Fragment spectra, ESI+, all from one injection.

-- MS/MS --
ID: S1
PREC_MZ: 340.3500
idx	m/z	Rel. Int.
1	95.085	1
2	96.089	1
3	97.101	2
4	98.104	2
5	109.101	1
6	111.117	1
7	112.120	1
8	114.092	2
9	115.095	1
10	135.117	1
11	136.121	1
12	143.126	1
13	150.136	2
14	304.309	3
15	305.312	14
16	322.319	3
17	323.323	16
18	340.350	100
Losses from the precursor: NH3 to 323.323. Small ions: 135.117 C10H15+, 114.092 C6H12NO+, 111.117 C8H15+, 109.101 C8H13+, 97.101 C7H13+, 95.085 C7H11+. Retention time: 13.9 min.

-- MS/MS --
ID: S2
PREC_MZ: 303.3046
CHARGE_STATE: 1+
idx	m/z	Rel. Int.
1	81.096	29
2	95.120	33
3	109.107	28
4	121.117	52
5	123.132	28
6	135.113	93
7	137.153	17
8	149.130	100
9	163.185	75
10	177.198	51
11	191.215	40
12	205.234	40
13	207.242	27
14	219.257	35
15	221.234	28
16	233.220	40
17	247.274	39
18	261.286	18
Composition C22H39+; not identified further. This scan alone may not settle the call. Some main peaks are unassigned, so the spectrum may be mixed. Retention time: 14.0 min.

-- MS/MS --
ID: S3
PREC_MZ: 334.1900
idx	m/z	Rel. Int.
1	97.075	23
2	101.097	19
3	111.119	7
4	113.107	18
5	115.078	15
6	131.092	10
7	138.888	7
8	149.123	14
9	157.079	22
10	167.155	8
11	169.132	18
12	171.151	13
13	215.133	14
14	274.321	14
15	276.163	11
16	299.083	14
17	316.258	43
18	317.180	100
Small ions: 167.155 C10H19N2+, 113.107 C6H13N2+. Retention time: 14.1 min.

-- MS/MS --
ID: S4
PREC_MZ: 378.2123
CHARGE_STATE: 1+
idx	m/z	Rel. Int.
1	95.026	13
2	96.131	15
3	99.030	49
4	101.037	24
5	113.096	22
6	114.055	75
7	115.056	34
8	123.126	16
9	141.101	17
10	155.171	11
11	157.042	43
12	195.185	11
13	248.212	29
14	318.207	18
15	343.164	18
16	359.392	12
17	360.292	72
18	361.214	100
Small ions: 114.055 C5H8NO2+, 113.096 C7H13O+. Retention time: 14.2 min.

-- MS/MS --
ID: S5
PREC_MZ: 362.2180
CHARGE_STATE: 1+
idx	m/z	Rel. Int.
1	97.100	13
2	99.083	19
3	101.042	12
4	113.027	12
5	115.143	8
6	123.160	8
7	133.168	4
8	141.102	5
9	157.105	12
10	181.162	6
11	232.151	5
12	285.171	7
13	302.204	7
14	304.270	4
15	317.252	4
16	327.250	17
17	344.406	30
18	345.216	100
Composition C17H32NO7+; not identified further. This scan alone may not settle the call. Retention time: 14.2 min.
Peaks: 285.171 C15H25O5+ (loss of C2H7NO2)

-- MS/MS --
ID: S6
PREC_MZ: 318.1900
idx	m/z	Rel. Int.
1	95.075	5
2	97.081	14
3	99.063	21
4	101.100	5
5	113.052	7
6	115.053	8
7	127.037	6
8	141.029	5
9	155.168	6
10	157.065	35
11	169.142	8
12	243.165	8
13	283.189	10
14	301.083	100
Composition C15H28NO6+; not identified further. This scan alone may not settle the call. Some main peaks are unassigned, so the spectrum may be mixed. Retention time: 14.3 min.

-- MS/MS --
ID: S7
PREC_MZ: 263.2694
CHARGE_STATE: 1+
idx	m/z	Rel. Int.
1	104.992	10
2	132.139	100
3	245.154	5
Best ion formula, uncertain: C14H35N2O2+. Retention time: 14.4 min.
Peaks: 132.139 C7H18NO+

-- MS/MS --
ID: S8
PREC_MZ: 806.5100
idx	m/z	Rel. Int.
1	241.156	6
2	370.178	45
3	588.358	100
Likely formula C48H69N3O6 ([M+Na]+, ion C48H69N3NaO6+). Class: Benzene and substituted derivatives. This scan alone may not settle the call. Retention time: 14.5 min.
Chance of each structure for C48H69N3O6 [M+Na]+: 30% Irganox 3114, CC(C)(C)c1cc(Cn2c(=O)n(Cc3cc(C(C)(C)C)c(O)c(C(C)(C)C)c3)c(=O)n(Cc3cc(C(C)(C)C)c(O)c(C(C)(C)C)c3)c2=O)cc(C(C)(C)C)c1O | 70% other
Peaks: 370.178 C23H25NNaO2+

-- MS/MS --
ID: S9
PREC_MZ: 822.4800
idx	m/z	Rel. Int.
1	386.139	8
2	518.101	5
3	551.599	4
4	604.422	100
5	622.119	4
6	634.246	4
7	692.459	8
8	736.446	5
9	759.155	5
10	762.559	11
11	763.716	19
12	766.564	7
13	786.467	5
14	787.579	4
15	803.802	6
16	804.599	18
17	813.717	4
[M+K]+ of C48H69N3O6; a weak lead is Irganox 3114, CC(C)(C)c1cc(Cn2c(=O)n(Cc3cc(C(C)(C)C)c(O)c(C(C)(C)C)c3)c(=O)n(Cc3cc(C(C)(C)C)c(O)c(C(C)(C)C)c3)c2=O)cc(C(C)(C)C)c1O or something close to it. This ion alone may not settle the call. Retention time: 14.5 min.
Peaks: 386.139 C24H20NO4+ | 692.459 C43H63KN3O2+ | 736.446 C44H63KN3O4+ (loss of C4H6O2)

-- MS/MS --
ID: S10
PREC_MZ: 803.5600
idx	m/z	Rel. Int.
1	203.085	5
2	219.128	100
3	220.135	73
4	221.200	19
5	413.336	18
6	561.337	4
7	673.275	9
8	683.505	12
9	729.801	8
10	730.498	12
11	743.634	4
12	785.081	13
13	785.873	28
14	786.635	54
Best ion formula, uncertain: C48H73N4O6+. What was isolated is the M+2 isotope of that ion. Retention time: 14.6 min.

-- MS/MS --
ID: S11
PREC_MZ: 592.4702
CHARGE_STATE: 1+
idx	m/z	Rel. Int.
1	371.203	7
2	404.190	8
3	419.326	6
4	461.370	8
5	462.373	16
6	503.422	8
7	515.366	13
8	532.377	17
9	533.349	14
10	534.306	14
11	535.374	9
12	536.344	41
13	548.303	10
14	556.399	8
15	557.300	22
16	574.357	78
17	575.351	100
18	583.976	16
Composition C32H67NO6P+; not identified further. This scan alone may not settle the call. Retention time: 14.7 min.

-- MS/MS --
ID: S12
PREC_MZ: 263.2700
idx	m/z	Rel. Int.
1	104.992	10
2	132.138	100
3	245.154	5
Best ion formula, uncertain: C14H35N2O2+. Retention time: 14.8 min.
Peaks: 132.138 C7H18NO+

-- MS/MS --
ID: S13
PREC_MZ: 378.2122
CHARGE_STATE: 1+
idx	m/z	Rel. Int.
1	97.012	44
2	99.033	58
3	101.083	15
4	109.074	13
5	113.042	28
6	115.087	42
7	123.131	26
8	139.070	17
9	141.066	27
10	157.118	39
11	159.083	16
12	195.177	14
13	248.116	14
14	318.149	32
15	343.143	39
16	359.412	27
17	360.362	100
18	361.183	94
Small ions: 141.066 C6H9N2O2+, 115.087 C5H11N2O+. Retention time: 15.0 min.

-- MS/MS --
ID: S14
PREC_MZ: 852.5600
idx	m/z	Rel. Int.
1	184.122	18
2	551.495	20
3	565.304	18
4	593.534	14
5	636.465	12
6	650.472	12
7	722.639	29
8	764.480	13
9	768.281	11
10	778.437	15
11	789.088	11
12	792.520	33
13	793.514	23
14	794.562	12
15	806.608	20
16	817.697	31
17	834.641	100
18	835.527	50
Best ion formula, uncertain: C43H83NO13P+. This ion alone may not settle the call. Retention time: 15.1 min.

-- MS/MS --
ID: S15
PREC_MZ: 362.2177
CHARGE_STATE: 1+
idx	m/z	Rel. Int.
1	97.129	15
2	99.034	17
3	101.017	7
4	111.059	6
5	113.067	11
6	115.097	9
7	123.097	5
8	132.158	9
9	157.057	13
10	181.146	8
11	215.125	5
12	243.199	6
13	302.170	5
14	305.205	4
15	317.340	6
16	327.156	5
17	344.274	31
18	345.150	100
Best ion formula, uncertain: C17H32NO7+. This scan alone may not settle the call. Retention time: 15.2 min.

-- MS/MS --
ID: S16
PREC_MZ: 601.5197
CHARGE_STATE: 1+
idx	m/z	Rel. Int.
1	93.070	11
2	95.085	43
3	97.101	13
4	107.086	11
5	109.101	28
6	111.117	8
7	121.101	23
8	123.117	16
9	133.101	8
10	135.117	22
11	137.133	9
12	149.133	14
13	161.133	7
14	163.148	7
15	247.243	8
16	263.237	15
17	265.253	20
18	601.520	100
Likely formula C39H70O5 ([M+H-H2O]+, ion C39H69O4+). Retention time: 15.3 min.
Peaks: 93.070 C7H9+ | 95.085 C7H11+ | 97.101 C7H13+ | 107.086 C8H11+ | 109.101 C8H13+ | 111.117 C8H15+ | 121.101 C9H13+ | 123.117 C9H15+ | 133.101 C10H13+ | 135.117 C10H15+ | 137.133 C10H17+ | 149.133 C11H17+ | 161.133 C12H17+ | 163.148 C12H19+ | 247.243 C18H31+ | 263.237 C18H31O+ | 265.253 C18H33O+ | 601.520 C39H69O4+ (precursor)

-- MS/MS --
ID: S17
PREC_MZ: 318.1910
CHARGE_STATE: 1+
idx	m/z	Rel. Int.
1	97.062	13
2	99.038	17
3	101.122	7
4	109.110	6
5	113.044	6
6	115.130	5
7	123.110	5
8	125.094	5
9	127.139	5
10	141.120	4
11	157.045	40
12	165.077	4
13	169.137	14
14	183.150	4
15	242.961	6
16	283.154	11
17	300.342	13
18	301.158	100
Composition C15H28NO6+; not identified further. This scan alone may not settle the call. Some main peaks are unassigned, so the spectrum may be mixed. Retention time: 15.3 min.

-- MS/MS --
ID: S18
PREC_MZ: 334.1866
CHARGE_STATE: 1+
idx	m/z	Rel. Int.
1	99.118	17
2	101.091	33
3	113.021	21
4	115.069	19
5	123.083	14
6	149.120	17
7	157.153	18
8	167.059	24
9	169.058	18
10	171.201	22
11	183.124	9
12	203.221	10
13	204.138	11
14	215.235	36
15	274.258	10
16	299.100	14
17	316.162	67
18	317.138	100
Best ion formula, uncertain: C15H28NO7+. This scan alone may not settle the call. Retention time: 15.5 min.

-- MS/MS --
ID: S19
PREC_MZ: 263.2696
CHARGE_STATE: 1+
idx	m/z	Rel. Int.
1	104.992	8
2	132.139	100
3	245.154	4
Best ion formula, uncertain: C14H35N2O2+. Retention time: 15.5 min.
Peaks: 132.139 C7H18NO+

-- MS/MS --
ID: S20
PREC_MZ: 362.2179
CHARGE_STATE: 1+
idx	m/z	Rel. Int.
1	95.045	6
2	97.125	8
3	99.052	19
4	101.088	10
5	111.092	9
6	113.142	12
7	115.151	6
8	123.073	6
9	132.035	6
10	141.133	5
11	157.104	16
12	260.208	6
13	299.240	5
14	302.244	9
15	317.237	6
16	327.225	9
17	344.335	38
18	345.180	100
Composition C17H32NO7+; not identified further. This scan alone may not settle the call. Retention time: 15.6 min.

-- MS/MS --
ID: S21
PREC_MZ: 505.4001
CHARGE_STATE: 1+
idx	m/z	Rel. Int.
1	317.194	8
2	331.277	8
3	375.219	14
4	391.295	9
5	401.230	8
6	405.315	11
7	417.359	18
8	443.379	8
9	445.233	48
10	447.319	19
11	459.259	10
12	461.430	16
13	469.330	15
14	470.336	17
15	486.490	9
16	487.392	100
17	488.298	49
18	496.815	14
Best ion formula, uncertain: C30H53N2O4+. Retention time: 15.7 min.

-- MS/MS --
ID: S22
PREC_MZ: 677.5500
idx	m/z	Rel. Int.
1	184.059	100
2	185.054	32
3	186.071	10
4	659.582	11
Likely inorganic or metal-containing ion. This scan alone may not settle the call. Retention time: 15.9 min.

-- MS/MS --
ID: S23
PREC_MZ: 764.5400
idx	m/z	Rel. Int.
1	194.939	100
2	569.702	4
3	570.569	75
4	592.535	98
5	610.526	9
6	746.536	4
Best ion formula, uncertain: C40H79NO10P+. This scan alone may not settle the call. Retention time: 16.0 min.

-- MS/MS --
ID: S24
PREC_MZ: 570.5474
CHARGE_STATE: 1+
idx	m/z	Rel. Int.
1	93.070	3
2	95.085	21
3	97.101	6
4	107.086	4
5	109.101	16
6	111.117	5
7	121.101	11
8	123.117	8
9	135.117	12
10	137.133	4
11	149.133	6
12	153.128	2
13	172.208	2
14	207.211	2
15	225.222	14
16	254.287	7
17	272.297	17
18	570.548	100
Small ions: 153.128 C10H17O+, 149.133 C11H17+, 137.133 C10H17+, 135.117 C10H15+, 123.117 C9H15+, 121.101 C9H13+, 111.117 C8H15+, 109.101 C8H13+, 107.086 C8H11+, 97.101 C7H13+, 95.085 C7H11+, 93.070 C7H9+. Retention time: 16.0 min.

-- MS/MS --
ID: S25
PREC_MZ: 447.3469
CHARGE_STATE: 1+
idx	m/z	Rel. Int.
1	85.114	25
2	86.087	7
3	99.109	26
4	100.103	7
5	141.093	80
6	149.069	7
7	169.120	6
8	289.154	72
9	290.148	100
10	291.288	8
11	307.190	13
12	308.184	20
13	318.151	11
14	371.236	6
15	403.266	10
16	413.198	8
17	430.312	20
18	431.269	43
Best ion formula, uncertain: C28H47O4+. Some main peaks are unassigned, so the spectrum may be mixed. Retention time: 16.0 min.

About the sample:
Organism: Homo sapiens
MS platform: LTQ Velos ETD
Preparation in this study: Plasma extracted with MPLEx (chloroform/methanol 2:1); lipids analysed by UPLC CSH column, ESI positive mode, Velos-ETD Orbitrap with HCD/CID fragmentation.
Material: blood plasma
Method: LC-MS/MS lipidomics, positive mode
Dataset: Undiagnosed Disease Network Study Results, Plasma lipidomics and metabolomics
